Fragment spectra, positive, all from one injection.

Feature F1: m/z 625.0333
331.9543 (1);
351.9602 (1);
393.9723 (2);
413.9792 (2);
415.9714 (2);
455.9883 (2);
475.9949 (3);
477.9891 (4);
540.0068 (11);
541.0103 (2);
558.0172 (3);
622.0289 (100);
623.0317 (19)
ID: Likely inorganic or metal-containing ion. A better scan would help confirm this. Eluted at 0.1 min.

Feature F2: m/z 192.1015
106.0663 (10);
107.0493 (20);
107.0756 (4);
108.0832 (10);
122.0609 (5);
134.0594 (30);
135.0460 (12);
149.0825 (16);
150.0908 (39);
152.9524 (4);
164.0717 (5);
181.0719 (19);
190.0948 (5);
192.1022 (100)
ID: Precursor loses C2H2O to 150.0908. Candidate ion formulas, none certain: C11H14NO2+ (45% of fragment height). Top candidate: [M+H]+ of C11H13NO2. Under C11H14NO2+: fragments: 150.0908 C9H12NO+, 134.0594 C8H8NO+, 107.0493 C7H7O+. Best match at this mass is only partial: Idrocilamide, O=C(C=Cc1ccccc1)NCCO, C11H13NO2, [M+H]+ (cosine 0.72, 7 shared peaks). Eluted at 3.1 min.

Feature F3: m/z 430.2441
81.0686 (3);
84.0806 (3);
95.0879 (1);
99.0424 (6);
102.0916 (3);
115.0391 (16) (C5H7O3+);
123.1162 (18) (C9H15+);
159.0642 (30) (C7H11O4+);
160.0711 (3);
176.0905 (4);
216.1233 (100) (C10H18NO4+);
217.1263 (15);
242.1405 (8);
430.2442 (11) (C21H36NO8+ precursor)
ID: Likely COC(=O)CCC(=O)OCCN1C(C)(C)CC(OC(=O)CCC(=O)OC)CC1(C)C (C21H35NO8, [M+H]+). Likely class: Carboxylic acids and derivatives. Eluted at 4.0 min.
Chance of each structure for C21H35NO8 [M+H]+: COC(=O)CCC(=O)OCCN1C(C)(C)CC(OC(=O)CCC(=O)OC)CC1(C)C: 0.78; other: 0.22

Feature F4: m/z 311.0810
92.0494 (15) (C6H6N+);
108.0444 (38) (C6H6NO+);
127.0506 (4);
141.0537 (4) (C7H9O3+ (loss of C5H6N4OS));
154.0613 (10) (C6H8N3O2+ (loss of C6H7NO2S));
155.0679 (6);
156.0113 (35) (C6H6NO2S+ (loss of C6H9N3O2));
156.0767 (100) (C6H10N3O2+ (loss of C6H5NO2S));
157.0792 (7);
173.0580 (8);
218.0233 (7) (C6H8N3O4S+ (loss of C6H7N));
230.0798 (4);
245.1032 (10) (C12H13N4O2+ (loss of H2O2S));
311.0813 (15) (C12H15N4O4S+ precursor)
ID: Likely Sulfadimethoxine, COc1cc(NS(=O)(=O)c2ccc(N)cc2)nc(OC)n1 (C12H14N4O4S, [M+H]+). Likely class: Benzene and substituted derivatives. Eluted at 4.4 min.
Chance of each structure for C12H14N4O4S [M+H]+: Sulfadimethoxine, COc1cc(NS(=O)(=O)c2ccc(N)cc2)nc(OC)n1: 0.79; sulphamoprine, COc1cc(OC)nc(NS(=O)(=O)c2ccc(N)cc2)n1: 0.09; Sulfadoxine, COc1ncnc(NS(=O)(=O)c2ccc(N)cc2)c1OC: 0.05; other: 0.07

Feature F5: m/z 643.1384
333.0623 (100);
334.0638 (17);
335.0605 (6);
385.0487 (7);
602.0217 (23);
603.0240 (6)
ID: Best ion formula, uncertain: C24H28N8NaO8S2+. Eluted at 4.5 min.

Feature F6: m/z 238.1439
109.0651 (14) (C7H9O+ (loss of C6H11NO2));
119.0867 (12);
136.1120 (22) (C9H14N+ (loss of C4H6O3));
137.1162 (5);
148.0761 (16) (C9H10NO+ (loss of C4H10O2));
149.0850 (6);
150.1239 (5);
178.1233 (100) (C11H16NO+ (loss of C2H4O2));
179.1257 (12);
238.1451 (11) (C13H20NO3+ precursor)
ID: C13H20NO3+; most likely C13H19NO3 as [M+H]+. No structure assigned. Eluted at 5.5 min.

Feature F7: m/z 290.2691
74.0623 (4);
88.0758 (30) (C4H10NO+);
118.0845 (10);
122.0798 (10);
148.8966 (5);
242.2477 (100) (C15H32NO+ (loss of CH4O2));
243.2534 (13);
272.2589 (5) (C16H34NO2+ (loss of H2O));
290.2681 (39) (C16H36NO3+ precursor)
ID: Best ion formula, uncertain: C16H36NO3+. Eluted at 5.8 min.
Chance of each structure for C16H36NO3 [M]+: dodecyl-hydroxy-bis(2-hydroxyethyl)azanium, CCCCCCCCCCCC[N+](O)(CCO)CCO: 0.43; other: 0.57

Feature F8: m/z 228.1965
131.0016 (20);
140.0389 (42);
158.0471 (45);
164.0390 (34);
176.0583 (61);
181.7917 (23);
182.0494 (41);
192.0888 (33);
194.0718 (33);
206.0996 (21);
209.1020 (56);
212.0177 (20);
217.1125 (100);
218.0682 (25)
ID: Best ion formula, uncertain: C13H26NO2+. Some main peaks are unassigned, so the spectrum may be mixed. Eluted at 6.1 min.

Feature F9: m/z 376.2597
125.0710 (3) (C6H9N2O+);
126.0543 (2) (C6H8NO2+);
208.1439 (5) (C11H18N3O+ (loss of C10H16O2));
209.1284 (21) (C11H17N2O2+ (loss of C10H17NO));
218.1286 (8) (C12H16N3O+ (loss of C9H18O2));
219.1131 (3) (C12H15N2O2+ (loss of C9H19NO));
275.1758 (12) (C16H23N2O2+ (loss of C5H11NO));
292.2020 (29) (C16H26N3O2+ (loss of C5H8O));
293.1876 (17) (C19H23N3+•);
294.1917 (4);
302.1864 (33) (C17H24N3O2+ (loss of C4H10O));
303.1901 (7);
358.2487 (3) (C21H32N3O2+ (loss of H2O));
376.2594 (100) (C21H34N3O3+ precursor)
ID: Likely CC(C)(C)C(=O)Nc1cc(NC(=O)C(C)(C)C)cc(NC(=O)C(C)(C)C)c1 (C21H33N3O3, [M+H]+). Likely class: Benzene and substituted derivatives. Eluted at 6.1 min.
Chance of each structure for C21H33N3O3 [M+H]+: CC(C)(C)C(=O)Nc1cc(NC(=O)C(C)(C)C)cc(NC(=O)C(C)(C)C)c1: 0.71; other: 0.29

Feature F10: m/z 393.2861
209.1278 (5) (C11H17N2O2+ (loss of C10H20N2O));
218.1292 (2);
275.1785 (3);
292.2023 (10) (C16H26N3O2+ (loss of C5H11NO));
293.1886 (8);
294.1852 (2);
302.1870 (15) (C19H26O3+•);
303.1891 (4);
358.2516 (1);
376.2599 (100) (C21H34N3O3+ (loss of NH3));
377.2623 (25);
378.2666 (4)
ID: [M+NH4]+ of C21H33N3O3; best candidate, uncertain: CC(C)(C)C(=O)Nc1cc(NC(=O)C(C)(C)C)cc(NC(=O)C(C)(C)C)c1. Likely class: Benzene and substituted derivatives. Eluted at 6.1 min.
Chance of each structure for C21H33N3O3 [M+NH4]+: CC(C)(C)C(=O)Nc1cc(NC(=O)C(C)(C)C)cc(NC(=O)C(C)(C)C)c1: 0.67; N-[3,5-bis(2-methylbutanoylamino)phenyl]-2-methylbutanamide, CCC(C)C(=O)Nc1cc(NC(=O)C(C)CC)cc(NC(=O)C(C)CC)c1: 0.05; other: 0.28

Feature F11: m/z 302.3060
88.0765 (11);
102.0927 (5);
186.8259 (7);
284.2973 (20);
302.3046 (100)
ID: C18H40NO2+; most likely C18H39NO2 as [M+H]+. No structure assigned. Eluted at 6.4 min.

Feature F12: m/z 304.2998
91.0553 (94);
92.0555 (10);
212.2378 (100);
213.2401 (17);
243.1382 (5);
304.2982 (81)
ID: Composition C21H38N+; not identified further. A better scan would help confirm this. Eluted at 6.9 min.

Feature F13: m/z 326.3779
77.0047 (3);
95.0176 (5);
147.1130 (4);
152.0584 (3);
184.2048 (5) (C12H26N+ (loss of C10H22));
186.2225 (34) (C12H28N+ (loss of C10H20));
326.3777 (100) (C22H48N+ precursor)
ID: [M]+ of C22H48N; a weak lead is Didecyl-dimethylammonium, CCCCCCCCCC[N+](C)(C)CCCCCCCCCC or something close to it. Likely class: Organonitrogen compounds. Eluted at 7.8 min.
Chance of each structure for C22H48N [M]+: Didecyl-dimethylammonium, CCCCCCCCCC[N+](C)(C)CCCCCCCCCC: 0.62; other: 0.38

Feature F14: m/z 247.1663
107.0605 (15) (C6H7N2+ (loss of C6H12N4));
124.0864 (100) (C6H10N3+ (loss of C6H9N3));
148.0851 (17);
149.0950 (5);
165.1128 (18) (C8H13N4+ (loss of C4H6N2));
212.1445 (9)
ID: Best ion formula, uncertain: C12H19N6+. Eluted at 8.9 min.

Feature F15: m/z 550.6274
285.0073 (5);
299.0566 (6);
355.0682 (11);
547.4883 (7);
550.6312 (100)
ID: Likely siloxane background ion. Eluted at 9.0 min.

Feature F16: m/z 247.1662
83.0608 (6) (C4H7N2+ (loss of C8H12N4));
107.0604 (10) (C6H7N2+ (loss of C6H12N4));
124.0863 (100) (C6H10N3+ (loss of C6H9N3));
125.0905 (10);
148.0858 (29) (C8H10N3+ (loss of C4H9N3));
165.1127 (6) (C8H13N4+ (loss of C4H6N2))
ID: Best ion formula, uncertain: C12H19N6+. Eluted at 9.4 min.

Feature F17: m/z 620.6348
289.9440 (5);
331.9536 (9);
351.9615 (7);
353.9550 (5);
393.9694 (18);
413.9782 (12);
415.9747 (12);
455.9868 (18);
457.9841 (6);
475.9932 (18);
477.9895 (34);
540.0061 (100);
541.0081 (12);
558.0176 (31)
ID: Likely inorganic or metal-containing ion. Eluted at 10.0 min.

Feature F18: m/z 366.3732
83.0850 (5) (C6H11+);
193.0820 (6);
284.2941 (100) (C18H38NO+ (loss of C6H10));
285.2966 (17);
307.1509 (5);
366.3745 (24) (C24H48NO+ precursor)
ID: [M+H]+ of C24H47NO; a weak lead is N-cyclohexyloctadecanamide, CCCCCCCCCCCCCCCCCC(=O)NC1CCCCC1 or something close to it. Eluted at 10.1 min.
Chance of each structure for C24H47NO [M+H]+: N-cyclohexyloctadecanamide, CCCCCCCCCCCCCCCCCC(=O)NC1CCCCC1: 0.65; other: 0.35

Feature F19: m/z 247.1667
83.0644 (6);
107.0603 (7) (C6H7N2+ (loss of C6H12N4));
124.0868 (100) (C6H10N3+ (loss of C6H9N3));
125.0862 (6);
148.0870 (33) (C8H10N3+ (loss of C4H9N3));
149.0882 (6);
165.1113 (14);
189.1143 (4) (C10H13N4+ (loss of C2H6N2))
ID: Best ion formula, uncertain: C12H19N6+. Eluted at 10.4 min.

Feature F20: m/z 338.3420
83.0858 (72) (C6H11+);
95.0851 (68) (C7H11+);
97.0646 (44) (C6H9O+);
97.1011 (100) (C7H13+);
107.0853 (65) (C8H11+);
109.1005 (45) (C8H13+);
111.0810 (37) (C7H11O+);
114.0916 (56) (C6H12NO+);
121.1017 (55) (C9H13+);
125.0960 (38) (C8H13O+);
128.1068 (45) (C7H14NO+);
135.1156 (80);
149.1315 (89) (C11H17+ (loss of C11H27NO));
338.3403 (70) (C22H44NO+ precursor)
ID: C22H44NO+; most likely C22H43NO as [M+H]+. No structure assigned. Likely class: Fatty Acyls. Eluted at 10.8 min.

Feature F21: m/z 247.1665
80.9453 (4);
107.0587 (7);
108.0668 (4);
124.0867 (100) (C6H10N3+ (loss of C6H9N3));
125.0902 (8);
135.9686 (7);
145.9652 (4);
148.0868 (19) (C8H10N3+ (loss of C4H9N3));
149.0868 (7);
165.1119 (13);
232.8618 (3)
ID: Best ion formula, uncertain: C12H19N6+. The call may need more than this one scan. Eluted at 11.3 min.

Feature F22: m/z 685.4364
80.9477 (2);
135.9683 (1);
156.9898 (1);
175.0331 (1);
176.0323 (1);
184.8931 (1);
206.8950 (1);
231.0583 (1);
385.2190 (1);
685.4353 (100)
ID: Composition C42H63NaO4P+; not identified further. This ion alone may not settle the call. Eluted at 11.6 min.

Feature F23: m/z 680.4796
137.0542 (18);
245.0764 (10);
439.2061 (24);
495.2655 (100) (C30H40O4P+ (loss of C12H27N));
496.2781 (17);
497.2724 (15);
551.3271 (92) (C34H48O4P+ (loss of C8H19N));
552.3340 (40) (C34H49O4P+•);
607.3956 (55);
608.3987 (20);
663.4508 (35) (C42H64O4P+ (loss of NH3));
664.4606 (15) (C42H65O4P+•);
677.4128 (11);
677.4820 (10)
ID: Likely Tris(2,4-di-tert-butylphenyl)phosphate, CC(C)(C)c1ccc(OP(=O)(Oc2ccc(C(C)(C)C)cc2C(C)(C)C)Oc2ccc(C(C)(C)C)cc2C(C)(C)C)c(C(C)(C)C)c1 (C42H63O4P, [M+NH4]+). Likely class: Organic phosphoric acids and derivatives. Eluted at 11.7 min.
Chance of each structure for C42H63O4P [M+NH4]+: Tris(2,4-di-tert-butylphenyl)phosphate, CC(C)(C)c1ccc(OP(=O)(Oc2ccc(C(C)(C)C)cc2C(C)(C)C)Oc2ccc(C(C)(C)C)cc2C(C)(C)C)c(C(C)(C)C)c1: 0.78; other: 0.22

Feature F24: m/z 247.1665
80.9499 (6);
83.0617 (3);
107.0595 (6) (C6H7N2+ (loss of C6H12N4));
124.0863 (100) (C6H10N3+ (loss of C6H9N3));
125.0887 (7);
135.9699 (3);
137.9690 (3);
148.0865 (25) (C8H10N3+ (loss of C4H9N3));
165.1129 (12) (C8H13N4+ (loss of C4H6N2));
189.1117 (2)
ID: Best ion formula, uncertain: C12H19N6+. Eluted at 11.8 min.

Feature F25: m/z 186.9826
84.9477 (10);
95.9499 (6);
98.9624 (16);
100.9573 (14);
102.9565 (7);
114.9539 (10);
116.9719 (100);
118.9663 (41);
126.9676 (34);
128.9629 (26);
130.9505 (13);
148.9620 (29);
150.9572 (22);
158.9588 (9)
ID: Likely inorganic or metal-containing ion. Eluted at 12.0 min.

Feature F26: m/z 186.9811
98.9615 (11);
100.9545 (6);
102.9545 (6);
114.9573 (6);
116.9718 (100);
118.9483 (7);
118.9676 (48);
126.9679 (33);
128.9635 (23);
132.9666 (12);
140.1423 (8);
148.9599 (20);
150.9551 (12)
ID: Likely inorganic or metal-containing ion. Eluted at 12.4 min.

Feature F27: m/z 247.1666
83.0618 (2);
107.0584 (6);
124.0868 (100) (C6H10N3+ (loss of C6H9N3));
125.0891 (6);
135.9692 (2);
148.0859 (27) (C8H10N3+ (loss of C4H9N3));
149.0872 (2);
165.1143 (12) (C8H13N4+ (loss of C4H6N2))
ID: Best ion formula, uncertain: C12H19N6+. Eluted at 12.9 min.

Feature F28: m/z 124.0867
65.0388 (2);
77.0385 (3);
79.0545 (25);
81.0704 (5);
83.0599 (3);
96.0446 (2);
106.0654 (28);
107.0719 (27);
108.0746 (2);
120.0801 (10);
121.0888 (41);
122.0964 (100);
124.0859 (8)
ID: Best ion formula, uncertain: C6H10N3+. A better scan would help confirm this. Some main peaks are unassigned, so the spectrum may be mixed. Eluted at 13.1 min.

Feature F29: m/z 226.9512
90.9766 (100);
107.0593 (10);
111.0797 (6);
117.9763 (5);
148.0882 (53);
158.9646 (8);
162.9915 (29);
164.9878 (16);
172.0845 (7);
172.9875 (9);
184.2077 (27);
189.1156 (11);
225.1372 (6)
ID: Probably not a sample metabolite as such: salt cluster ion, C3HO4F3Na3+. Eluted at 13.2 min.

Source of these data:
MS platform: maXis
Run type: blank
Project: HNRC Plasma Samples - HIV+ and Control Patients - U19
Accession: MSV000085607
